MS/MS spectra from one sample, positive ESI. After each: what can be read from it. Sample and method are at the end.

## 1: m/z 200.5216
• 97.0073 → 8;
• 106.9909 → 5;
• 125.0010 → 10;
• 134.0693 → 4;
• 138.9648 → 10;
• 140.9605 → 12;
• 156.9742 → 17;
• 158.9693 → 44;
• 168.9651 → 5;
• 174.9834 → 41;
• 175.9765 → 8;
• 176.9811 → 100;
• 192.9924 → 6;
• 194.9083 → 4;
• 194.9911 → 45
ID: Likely inorganic or metal-containing ion. Retention 243 s.

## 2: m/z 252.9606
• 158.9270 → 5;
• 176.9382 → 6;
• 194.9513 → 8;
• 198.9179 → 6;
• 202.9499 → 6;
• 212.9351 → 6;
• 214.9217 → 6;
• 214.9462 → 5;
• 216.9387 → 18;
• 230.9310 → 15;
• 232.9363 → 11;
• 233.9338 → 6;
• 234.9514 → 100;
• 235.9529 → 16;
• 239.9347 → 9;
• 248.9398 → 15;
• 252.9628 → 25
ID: Likely inorganic or metal-containing ion. Retention 253 s.

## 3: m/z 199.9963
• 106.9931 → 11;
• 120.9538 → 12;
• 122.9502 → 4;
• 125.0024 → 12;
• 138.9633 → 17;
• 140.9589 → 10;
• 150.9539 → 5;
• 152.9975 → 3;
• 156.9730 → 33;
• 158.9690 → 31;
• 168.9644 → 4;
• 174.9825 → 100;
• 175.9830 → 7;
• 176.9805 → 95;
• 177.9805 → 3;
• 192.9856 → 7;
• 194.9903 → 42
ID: Likely inorganic or metal-containing ion. Retention 244 s.

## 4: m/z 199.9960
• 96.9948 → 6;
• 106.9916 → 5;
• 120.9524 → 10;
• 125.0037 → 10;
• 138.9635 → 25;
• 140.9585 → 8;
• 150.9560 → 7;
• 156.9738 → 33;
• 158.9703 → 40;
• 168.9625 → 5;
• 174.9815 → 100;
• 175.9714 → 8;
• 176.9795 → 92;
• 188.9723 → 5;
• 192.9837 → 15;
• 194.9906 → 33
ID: Likely inorganic or metal-containing ion. Retention 287 s.

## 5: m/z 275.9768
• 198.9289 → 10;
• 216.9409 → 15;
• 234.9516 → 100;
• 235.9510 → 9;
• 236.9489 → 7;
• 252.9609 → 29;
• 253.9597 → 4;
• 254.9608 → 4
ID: Likely inorganic or metal-containing ion. Retention 236 s.

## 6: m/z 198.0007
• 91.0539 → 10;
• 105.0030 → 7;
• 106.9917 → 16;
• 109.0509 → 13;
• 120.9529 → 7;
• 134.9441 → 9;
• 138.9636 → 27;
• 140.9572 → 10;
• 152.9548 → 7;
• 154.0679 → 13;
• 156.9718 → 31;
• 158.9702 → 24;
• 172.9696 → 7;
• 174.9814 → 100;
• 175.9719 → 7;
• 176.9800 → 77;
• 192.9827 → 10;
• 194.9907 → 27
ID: Likely inorganic or metal-containing ion. Retention 304 s.

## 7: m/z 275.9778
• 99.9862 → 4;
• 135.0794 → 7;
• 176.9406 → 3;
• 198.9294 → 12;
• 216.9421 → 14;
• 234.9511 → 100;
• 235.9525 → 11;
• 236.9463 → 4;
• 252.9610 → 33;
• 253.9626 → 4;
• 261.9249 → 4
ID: Likely inorganic or metal-containing ion. Retention 308 s.

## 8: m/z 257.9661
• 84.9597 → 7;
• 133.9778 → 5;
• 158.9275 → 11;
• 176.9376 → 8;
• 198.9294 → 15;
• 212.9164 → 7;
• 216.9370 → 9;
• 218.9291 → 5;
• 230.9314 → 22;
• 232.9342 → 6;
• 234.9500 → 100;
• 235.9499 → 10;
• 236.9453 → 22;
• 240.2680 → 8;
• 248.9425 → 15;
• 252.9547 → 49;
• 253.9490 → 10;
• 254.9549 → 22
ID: Likely inorganic or metal-containing ion. Retention 299 s.

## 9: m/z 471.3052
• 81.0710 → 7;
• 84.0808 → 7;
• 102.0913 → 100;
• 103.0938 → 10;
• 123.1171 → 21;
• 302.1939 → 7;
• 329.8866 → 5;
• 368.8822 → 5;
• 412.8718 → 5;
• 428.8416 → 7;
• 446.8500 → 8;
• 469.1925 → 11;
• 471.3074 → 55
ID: Tentative composition C24H43N2O7+. A better scan would help confirm this. Retention 280 s.
Peaks: m/z 84.0808 C5H10N+; m/z 102.0913 C5H12NO+; m/z 123.1171 C9H15+; m/z 471.3074 precursor

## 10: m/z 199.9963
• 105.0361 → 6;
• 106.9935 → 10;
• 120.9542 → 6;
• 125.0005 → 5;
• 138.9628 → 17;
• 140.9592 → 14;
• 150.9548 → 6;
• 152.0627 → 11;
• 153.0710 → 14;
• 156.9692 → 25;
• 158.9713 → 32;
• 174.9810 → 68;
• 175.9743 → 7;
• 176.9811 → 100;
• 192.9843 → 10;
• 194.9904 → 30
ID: Likely inorganic or metal-containing ion. Retention 321 s.

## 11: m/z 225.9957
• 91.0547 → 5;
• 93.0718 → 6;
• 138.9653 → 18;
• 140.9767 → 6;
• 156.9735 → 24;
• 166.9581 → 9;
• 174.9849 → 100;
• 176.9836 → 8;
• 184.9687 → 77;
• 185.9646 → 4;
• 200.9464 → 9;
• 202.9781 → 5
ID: Likely inorganic or metal-containing ion. Retention 257 s.

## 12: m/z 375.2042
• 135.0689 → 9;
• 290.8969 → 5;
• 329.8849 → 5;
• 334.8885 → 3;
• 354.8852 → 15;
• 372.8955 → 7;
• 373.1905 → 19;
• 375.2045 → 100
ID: Ion formula C22H28N2NaO2+; adduct and structure open. Another ion of the same compound would help confirm this. Retention 281 s.

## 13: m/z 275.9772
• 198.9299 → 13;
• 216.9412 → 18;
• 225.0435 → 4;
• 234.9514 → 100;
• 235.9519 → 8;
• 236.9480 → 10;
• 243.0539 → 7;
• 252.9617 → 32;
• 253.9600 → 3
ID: Likely inorganic or metal-containing ion. Retention 266 s.

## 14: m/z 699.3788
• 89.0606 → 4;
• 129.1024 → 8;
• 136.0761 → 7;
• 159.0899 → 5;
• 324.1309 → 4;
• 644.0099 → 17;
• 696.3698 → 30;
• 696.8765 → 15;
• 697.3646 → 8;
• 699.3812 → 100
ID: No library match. No confident formula. Retention 235 s.

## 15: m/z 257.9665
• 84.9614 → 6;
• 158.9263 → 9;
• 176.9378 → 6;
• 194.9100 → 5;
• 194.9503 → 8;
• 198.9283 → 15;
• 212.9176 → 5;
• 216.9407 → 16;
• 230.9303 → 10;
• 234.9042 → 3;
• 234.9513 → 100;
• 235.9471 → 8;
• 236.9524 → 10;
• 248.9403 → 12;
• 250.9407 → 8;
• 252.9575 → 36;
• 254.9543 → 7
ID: Likely inorganic or metal-containing ion. Retention 267 s.

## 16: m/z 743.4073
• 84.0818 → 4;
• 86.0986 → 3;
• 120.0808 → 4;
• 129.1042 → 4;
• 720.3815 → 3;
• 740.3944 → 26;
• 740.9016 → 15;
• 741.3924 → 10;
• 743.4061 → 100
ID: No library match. No confident formula. Retention 238 s.

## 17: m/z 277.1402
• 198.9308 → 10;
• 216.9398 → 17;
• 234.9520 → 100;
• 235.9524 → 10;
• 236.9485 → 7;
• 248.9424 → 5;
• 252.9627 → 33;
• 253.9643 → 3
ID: Likely inorganic or metal-containing ion. Retention 299 s.

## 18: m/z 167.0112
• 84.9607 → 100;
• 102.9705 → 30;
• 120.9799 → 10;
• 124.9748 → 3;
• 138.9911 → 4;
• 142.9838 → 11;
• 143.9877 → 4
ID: Likely inorganic or metal-containing ion. Retention 311 s.

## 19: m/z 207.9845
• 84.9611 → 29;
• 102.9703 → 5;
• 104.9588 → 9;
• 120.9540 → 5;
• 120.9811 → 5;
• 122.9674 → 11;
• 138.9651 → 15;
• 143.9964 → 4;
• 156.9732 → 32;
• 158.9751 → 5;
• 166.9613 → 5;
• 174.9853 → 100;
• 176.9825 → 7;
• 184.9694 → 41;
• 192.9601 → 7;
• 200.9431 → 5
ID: Likely inorganic or metal-containing ion. Retention 288 s.

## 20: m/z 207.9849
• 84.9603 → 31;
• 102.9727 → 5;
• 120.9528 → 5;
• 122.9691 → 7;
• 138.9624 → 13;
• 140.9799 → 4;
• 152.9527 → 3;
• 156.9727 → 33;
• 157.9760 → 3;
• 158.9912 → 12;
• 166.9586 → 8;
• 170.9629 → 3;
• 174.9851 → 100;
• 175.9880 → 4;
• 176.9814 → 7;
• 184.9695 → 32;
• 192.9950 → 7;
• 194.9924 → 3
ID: Likely inorganic or metal-containing ion. Retention 250 s.

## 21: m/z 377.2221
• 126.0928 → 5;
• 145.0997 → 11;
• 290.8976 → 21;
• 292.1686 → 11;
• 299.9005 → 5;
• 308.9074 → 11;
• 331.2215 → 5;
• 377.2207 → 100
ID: Tentative composition C24H29N2O2+. A better scan would help confirm this. Retention 323 s.

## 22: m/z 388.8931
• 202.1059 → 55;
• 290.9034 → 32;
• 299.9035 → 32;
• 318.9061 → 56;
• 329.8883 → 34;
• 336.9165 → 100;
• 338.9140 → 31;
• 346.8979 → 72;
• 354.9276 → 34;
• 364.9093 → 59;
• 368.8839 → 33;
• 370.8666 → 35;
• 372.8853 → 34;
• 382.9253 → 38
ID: Likely inorganic or metal-containing ion. Retention 248 s.

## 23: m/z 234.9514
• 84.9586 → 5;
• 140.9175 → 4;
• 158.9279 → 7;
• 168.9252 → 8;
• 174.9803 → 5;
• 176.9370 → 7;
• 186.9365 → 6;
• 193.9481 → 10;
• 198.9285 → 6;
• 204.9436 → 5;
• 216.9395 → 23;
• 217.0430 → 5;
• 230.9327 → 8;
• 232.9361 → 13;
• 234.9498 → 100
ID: Likely inorganic or metal-containing ion. Retention 253 s.

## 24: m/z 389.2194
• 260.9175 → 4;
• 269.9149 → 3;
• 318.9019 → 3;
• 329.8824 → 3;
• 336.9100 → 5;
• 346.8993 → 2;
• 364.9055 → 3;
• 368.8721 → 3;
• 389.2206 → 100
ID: Tentative composition C23H30N2NaO2+. A better scan would help confirm this. Retention 325 s.

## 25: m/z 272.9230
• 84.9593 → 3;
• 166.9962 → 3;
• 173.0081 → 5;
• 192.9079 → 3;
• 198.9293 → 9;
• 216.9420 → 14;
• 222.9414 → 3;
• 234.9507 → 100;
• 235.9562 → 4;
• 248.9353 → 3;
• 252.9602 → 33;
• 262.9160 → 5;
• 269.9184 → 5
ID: Likely inorganic or metal-containing ion. Retention 249 s.

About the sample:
Organism or sample type: Mus musculus
Acquired on: impact
Preparation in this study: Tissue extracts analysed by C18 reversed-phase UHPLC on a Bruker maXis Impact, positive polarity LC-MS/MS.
Material: uterus
Method: C18 RP-UHPLC positive maXis Impact
Treatment: GBS colonization
Tags: SEED Grants, Mouse, Metabolomics, Vaginal Microbiome
MassIVE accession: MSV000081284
